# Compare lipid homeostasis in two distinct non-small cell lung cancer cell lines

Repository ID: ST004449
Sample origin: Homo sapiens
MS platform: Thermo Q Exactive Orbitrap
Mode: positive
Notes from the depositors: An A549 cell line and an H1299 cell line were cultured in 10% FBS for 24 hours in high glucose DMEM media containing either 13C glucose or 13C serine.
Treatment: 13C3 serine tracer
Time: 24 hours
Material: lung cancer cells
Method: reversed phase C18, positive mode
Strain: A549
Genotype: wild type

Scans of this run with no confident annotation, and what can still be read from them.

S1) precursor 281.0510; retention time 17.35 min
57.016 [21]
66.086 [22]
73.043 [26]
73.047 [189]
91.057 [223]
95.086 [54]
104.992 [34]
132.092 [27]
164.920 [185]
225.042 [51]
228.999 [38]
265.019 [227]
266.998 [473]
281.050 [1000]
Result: Reads as siloxane background ion.

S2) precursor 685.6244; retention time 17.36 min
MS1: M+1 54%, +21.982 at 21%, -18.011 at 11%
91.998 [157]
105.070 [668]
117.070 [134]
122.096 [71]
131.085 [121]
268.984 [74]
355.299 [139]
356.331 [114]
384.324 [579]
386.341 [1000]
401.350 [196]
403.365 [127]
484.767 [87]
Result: Tentative composition C44H81N2O3+.
Annotated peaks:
105.070 C8H9+
117.070 C9H9+
122.096 C8H12N+
131.085 C10H11+
355.299 C25H39O+
356.331 C25H42N+
384.324 C26H42NO+
386.341 C26H44NO+
401.350 C26H45N2O+
Chance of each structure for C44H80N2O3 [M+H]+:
CCCCCCCCCCCCCCCCCC(=O)NCc1cccc(CNC(=O)CCCCCCCCCCC(O)CCCCCC)c1 (15%)
CCCCCCCCCCCCCCCCCC(=O)NCc1ccc(CNC(=O)CCCCCCCCCCC(O)CCCCCC)cc1 (in silico) (4%)
not listed (81%)

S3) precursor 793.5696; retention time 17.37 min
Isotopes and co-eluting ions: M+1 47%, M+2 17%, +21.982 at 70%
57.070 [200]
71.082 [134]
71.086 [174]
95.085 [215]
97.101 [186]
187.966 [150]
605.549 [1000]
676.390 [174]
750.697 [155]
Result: Low-mass fragments fit 97.101 C7H13+, 95.085 C7H11+, 71.086 C5H11+, 57.070 C4H9+.

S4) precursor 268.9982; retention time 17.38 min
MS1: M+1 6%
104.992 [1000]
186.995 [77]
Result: Reads as salt cluster ion (C6H9O6Na4+).

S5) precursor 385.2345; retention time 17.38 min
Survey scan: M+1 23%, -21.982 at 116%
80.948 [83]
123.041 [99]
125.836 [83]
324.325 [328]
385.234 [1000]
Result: Tentative composition C22H34NaO4+. This scan alone may not settle the call.

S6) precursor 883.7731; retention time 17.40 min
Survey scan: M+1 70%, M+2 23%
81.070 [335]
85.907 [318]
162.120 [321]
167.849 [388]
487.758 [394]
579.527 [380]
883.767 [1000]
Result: The ion is C55H104NaO6+. Another ion of the same compound would help confirm this.

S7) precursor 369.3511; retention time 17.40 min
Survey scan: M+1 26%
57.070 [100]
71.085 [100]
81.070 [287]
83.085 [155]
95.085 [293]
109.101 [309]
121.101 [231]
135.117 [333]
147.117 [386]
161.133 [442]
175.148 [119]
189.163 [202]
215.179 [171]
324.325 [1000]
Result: Low-mass fragments fit 161.133 C12H17+, 147.117 C11H15+, 135.117 C10H15+, 121.101 C9H13+, 109.101 C8H13+, 95.085 C7H11+, 83.085 C6H11+, 81.070 C6H9+, 71.085 C5H11+, 57.070 C4H9+.

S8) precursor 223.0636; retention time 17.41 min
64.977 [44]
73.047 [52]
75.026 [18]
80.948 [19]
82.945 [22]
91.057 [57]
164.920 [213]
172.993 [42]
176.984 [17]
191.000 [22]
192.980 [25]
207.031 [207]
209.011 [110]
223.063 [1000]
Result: Reads as siloxane background ion.

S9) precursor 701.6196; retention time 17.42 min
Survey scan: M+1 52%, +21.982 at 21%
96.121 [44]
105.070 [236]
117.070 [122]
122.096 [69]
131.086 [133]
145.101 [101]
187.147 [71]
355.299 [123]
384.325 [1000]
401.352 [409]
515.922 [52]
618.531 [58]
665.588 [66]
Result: Tentative composition C44H81N2O4+. Likely class: Fatty Acyls.
Annotated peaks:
105.070 C8H9+
117.070 C9H9+
122.096 C8H12N+
131.086 C10H11+
145.101 C11H13+
187.147 C14H19+
355.299 C25H39O+
384.325 C26H42NO+
401.352 C26H45N2O+
Chance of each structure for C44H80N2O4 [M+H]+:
CCCCCCC(O)CCCCCCCCCCC(=O)NCc1cccc(CNC(=O)CCCCCCCCCCC(O)CCCCCC)c1 (47%)
not listed (53%)

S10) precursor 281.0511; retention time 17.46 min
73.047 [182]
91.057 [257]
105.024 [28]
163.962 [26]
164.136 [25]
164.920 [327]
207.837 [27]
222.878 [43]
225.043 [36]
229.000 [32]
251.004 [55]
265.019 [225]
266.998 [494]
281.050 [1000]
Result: Reads as siloxane background ion.

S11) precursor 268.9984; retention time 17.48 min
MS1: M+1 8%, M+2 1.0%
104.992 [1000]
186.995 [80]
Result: Reads as salt cluster ion (C6H9O6Na4+).

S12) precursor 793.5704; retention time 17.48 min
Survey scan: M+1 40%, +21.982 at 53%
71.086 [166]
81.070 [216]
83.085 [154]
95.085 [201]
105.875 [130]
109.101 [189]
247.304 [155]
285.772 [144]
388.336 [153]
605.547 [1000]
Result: Low-mass fragments fit 109.101 C8H13+, 95.085 C7H11+, 83.085 C6H11+, 81.070 C6H9+, 71.086 C5H11+.

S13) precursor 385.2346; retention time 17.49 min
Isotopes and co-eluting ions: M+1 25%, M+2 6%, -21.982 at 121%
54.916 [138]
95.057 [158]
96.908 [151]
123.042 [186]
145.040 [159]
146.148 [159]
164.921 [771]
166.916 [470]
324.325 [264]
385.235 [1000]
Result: Tentative composition C22H34NaO4+. This scan alone may not settle the call. Some main peaks are unassigned, so the spectrum may be mixed.

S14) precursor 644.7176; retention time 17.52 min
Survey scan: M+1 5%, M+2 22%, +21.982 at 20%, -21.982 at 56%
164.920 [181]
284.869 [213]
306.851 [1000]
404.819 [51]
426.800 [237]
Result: Reads as inorganic or metal-containing ion.

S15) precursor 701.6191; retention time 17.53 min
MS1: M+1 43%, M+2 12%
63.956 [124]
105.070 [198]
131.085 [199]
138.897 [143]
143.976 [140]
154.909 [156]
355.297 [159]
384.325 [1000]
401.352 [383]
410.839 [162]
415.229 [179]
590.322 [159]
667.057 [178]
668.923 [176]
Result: Tentative composition C44H81N2O4+.
Annotated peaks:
105.070 C8H9+
131.085 C10H11+
384.325 C26H42NO+
401.352 C26H45N2O+
Chance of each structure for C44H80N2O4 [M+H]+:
CCCCCCC(O)CCCCCCCCCCC(=O)NCc1cccc(CNC(=O)CCCCCCCCCCC(O)CCCCCC)c1 (29%)
not listed (71%)
